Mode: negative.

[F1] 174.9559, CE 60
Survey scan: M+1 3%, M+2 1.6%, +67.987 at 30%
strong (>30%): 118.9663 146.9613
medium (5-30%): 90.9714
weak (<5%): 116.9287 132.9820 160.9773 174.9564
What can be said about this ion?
Likely calcium adduct ion: CaC3H3O6-. Retention 436 s.

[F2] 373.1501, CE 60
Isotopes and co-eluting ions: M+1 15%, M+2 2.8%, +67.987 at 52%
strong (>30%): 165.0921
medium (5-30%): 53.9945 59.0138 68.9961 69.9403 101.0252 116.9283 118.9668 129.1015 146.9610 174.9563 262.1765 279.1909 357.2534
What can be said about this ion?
Ion formula probably C17H25O9-. Retention 435 s.
Candidates for C16H24O7 [M+HCOO]-, with the chance of each: Perilloside B, C=C(C)C1CC=C(C(=O)OC2OC(CO)C(O)C(O)C2O)CC1: 0.10; Xylaroside B, CCCc1cccc(OC2OC(CO)C(O)C(O)C2O)c1CO: 0.05; none of these: 0.85
Annotated peaks: 59.0138 C2H3O2-; 101.0252 C4H5O3-; 165.0921 C10H13O2-

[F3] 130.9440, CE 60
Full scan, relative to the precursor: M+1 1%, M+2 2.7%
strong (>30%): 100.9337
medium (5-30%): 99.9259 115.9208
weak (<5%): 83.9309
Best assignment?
Likely inorganic or metal-containing ion. Retention 433 s.

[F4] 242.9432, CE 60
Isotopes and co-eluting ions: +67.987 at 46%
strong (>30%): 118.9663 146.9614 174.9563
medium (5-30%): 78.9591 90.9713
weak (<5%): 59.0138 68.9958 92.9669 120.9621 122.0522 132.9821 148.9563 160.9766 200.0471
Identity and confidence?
Likely inorganic or metal-containing ion. Retention 439 s.

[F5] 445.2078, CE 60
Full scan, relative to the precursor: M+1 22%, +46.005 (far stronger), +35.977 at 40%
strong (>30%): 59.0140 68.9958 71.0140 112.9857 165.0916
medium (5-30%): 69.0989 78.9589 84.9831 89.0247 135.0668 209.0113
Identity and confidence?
The ion is C21H33O10-. Retention 435 s.
Annotated peaks: 59.0140 C2H3O2-; 71.0140 C3H3O2-; 89.0247 C3H5O3-; 135.0668 C5H11O4-; 165.0916 C10H13O2-

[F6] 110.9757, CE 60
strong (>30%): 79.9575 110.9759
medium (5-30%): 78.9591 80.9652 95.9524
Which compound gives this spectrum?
[M-H]- of CH4O4S, probably Methyl bisulfate, COS(=O)(=O)O. Retention 435 s.
Candidates for CH4O4S [M-H]-, with the chance of each: Methyl bisulfate, COS(=O)(=O)O: 0.81; none of these: 0.19
Annotated peaks: 80.9652 HO3S- (CH2O lost); 110.9759 precursor

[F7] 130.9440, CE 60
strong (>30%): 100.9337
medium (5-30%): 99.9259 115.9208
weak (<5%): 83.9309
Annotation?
Likely inorganic or metal-containing ion. Retention 442 s.

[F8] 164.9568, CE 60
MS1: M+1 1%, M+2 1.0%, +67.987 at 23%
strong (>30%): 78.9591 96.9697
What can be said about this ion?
[M+Na-2H]- of CH5O6P; best candidate, uncertain: dihydroxymethyl dihydrogen phosphate, O=P(O)(O)OC(O)O. Another ion of the same compound would help confirm this. Retention 434 s.
Annotated peaks: 78.9591 O3P- (CH3NaO3 lost); 96.9697 H2O4P- (CHNaO2 lost)

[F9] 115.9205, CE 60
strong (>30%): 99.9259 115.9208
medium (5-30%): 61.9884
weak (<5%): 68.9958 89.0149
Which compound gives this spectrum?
Likely inorganic or metal-containing ion. Retention 438 s.

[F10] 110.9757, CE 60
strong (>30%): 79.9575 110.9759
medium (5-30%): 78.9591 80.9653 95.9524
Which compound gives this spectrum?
[M-H]- of CH4O4S, probably Methyl bisulfate, COS(=O)(=O)O. Likely class: Organic sulfuric acids and derivatives. Retention 426 s.
Candidates for CH4O4S [M-H]-, with the chance of each: Methyl bisulfate, COS(=O)(=O)O: 0.81; none of these: 0.19
Annotated peaks: 80.9653 HO3S- (CH2O lost); 110.9759 precursor

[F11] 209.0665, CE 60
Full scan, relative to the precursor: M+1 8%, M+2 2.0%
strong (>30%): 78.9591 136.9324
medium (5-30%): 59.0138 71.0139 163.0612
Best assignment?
The ion is C7H13O7-. Much of the strong signal is not assigned to this ion. Retention 433 s.

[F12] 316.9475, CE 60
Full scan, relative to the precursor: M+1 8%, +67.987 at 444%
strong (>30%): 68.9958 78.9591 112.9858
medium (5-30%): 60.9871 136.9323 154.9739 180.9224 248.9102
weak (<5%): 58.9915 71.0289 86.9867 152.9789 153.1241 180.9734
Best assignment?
Likely inorganic or metal-containing ion. Retention 437 s.

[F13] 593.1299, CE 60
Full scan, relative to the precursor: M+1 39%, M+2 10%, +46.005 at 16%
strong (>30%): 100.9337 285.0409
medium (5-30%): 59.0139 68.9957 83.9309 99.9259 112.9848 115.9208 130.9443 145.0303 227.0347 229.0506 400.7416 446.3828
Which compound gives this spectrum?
Ion formula probably C30H25O13-. Much of the strong signal is not assigned to this ion. Retention 441 s.

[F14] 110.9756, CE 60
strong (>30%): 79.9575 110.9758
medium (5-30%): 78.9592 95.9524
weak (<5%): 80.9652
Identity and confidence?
[M-H]- of CH4O4S, probably Methyl bisulfate, COS(=O)(=O)O. Likely class: Organic sulfuric acids and derivatives. Retention 444 s.
Candidates for CH4O4S [M-H]-, with the chance of each: Methyl bisulfate, COS(=O)(=O)O: 0.81; none of these: 0.19
Annotated peaks: 80.9652 HO3S- (CH2O lost); 110.9758 precursor

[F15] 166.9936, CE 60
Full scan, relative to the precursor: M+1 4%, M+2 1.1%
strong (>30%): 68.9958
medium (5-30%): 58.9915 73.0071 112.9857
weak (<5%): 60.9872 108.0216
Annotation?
[M-H]- of C3H2F6O, probably Hexafluoro-2-propanol, OC(C(F)(F)F)C(F)(F)F. Retention 437 s.
Candidates for C3H2F6O [M-H]-, with the chance of each: Hexafluoro-2-propanol, OC(C(F)(F)F)C(F)(F)F: 0.72; none of these: 0.28
Annotated peaks: 68.9958 CF3- (C2HF3O lost)

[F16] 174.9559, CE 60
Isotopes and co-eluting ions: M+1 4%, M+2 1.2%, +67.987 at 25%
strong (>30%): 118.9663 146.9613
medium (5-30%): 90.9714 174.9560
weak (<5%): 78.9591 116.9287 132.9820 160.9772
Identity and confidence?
Likely calcium adduct ion: CaC3H3O6-. Retention 427 s.

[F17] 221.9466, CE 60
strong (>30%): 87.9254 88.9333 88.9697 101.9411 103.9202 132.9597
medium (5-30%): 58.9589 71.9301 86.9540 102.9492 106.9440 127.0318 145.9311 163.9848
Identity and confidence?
Likely inorganic or metal-containing ion. Retention 438 s.

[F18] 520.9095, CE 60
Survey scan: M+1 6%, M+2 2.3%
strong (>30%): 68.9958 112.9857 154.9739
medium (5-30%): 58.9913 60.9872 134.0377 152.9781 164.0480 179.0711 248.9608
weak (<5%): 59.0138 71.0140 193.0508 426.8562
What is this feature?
Likely inorganic or metal-containing ion. Retention 429 s.

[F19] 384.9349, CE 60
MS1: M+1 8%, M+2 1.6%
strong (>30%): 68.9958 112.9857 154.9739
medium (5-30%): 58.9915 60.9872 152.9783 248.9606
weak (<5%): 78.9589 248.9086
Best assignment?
Likely inorganic or metal-containing ion. Retention 433 s.

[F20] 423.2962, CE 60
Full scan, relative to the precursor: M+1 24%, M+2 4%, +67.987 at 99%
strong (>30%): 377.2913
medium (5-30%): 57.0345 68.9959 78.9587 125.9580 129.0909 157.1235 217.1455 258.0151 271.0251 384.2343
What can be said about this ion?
Ion formula probably C21H43O8-. This scan alone may not settle the call. Retention 439 s.
Annotated peaks: 57.0345 C3H5O-; 157.1235 C9H17O2-; 217.1455 C11H21O4-; 377.2913 C20H41O6- (CH2O2 lost)

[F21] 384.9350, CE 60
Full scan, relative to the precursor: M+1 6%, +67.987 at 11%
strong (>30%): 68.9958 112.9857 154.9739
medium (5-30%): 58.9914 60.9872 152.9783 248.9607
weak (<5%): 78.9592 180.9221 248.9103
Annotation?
Likely inorganic or metal-containing ion. Retention 442 s.

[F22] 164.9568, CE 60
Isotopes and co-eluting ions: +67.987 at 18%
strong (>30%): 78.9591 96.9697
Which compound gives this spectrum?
[M+Na-2H]- of CH5O6P; best candidate, uncertain: dihydroxymethyl dihydrogen phosphate, O=P(O)(O)OC(O)O. Another ion of the same compound would help confirm this. Retention 445 s.
Annotated peaks: 78.9591 O3P- (CH3NaO3 lost); 96.9697 H2O4P- (CHNaO2 lost)

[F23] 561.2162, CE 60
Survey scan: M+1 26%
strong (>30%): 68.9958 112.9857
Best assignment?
Ion formula probably C23H38NaO14-. Another ion of the same compound would help confirm this. Retention 438 s.
Annotated peaks: 68.9958 CH2NaO2-; 112.9857 C2H2NaO4-

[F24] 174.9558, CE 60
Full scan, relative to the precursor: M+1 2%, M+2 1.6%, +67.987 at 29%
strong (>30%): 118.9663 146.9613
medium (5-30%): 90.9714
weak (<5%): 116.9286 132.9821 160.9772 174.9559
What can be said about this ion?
Likely calcium adduct ion: CaC3H3O6-. Retention 445 s.

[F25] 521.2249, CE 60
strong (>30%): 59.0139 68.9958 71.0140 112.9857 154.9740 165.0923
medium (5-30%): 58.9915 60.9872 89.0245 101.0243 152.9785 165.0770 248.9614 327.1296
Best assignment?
The ion is C23H37O13-. Much of the strong signal is not assigned to this ion. The spectrum may be mixed. Retention 436 s.

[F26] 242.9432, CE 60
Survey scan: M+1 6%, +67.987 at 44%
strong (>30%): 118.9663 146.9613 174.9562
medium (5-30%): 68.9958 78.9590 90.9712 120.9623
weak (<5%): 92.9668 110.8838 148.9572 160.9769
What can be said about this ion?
Likely inorganic or metal-containing ion. Retention 430 s.

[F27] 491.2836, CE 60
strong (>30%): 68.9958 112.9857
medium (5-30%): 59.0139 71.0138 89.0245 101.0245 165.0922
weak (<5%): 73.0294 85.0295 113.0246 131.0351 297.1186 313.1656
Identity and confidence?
Low-mass fragments fit 165.0922 C10H13O2-, 101.0245 C4H5O3-, 89.0245 C3H5O3-, 71.0138 C3H3O2-, 59.0139 C2H3O2-. The spectrum may be mixed. Retention 439 s.

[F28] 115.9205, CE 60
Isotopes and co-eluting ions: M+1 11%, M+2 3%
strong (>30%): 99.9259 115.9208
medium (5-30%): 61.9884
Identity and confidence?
Likely inorganic or metal-containing ion. Retention 428 s.

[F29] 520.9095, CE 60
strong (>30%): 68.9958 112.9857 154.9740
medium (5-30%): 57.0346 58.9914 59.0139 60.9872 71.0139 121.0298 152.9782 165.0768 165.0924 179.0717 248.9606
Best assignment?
Likely inorganic or metal-containing ion. The spectrum may be mixed. Retention 437 s.

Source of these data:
Source: Quercus ilex
Mass spectrometer: Thermo Q Exactive Orbitrap
This injection: material: leaf; treatment: combined stress (P. cinnamomi inoculation plus drought); method: negative mode; time: day 12; chromatography: Reversed phase; ACQUITY UPLC BEH C18 (100 x 2.1mm,1.7um)
Title: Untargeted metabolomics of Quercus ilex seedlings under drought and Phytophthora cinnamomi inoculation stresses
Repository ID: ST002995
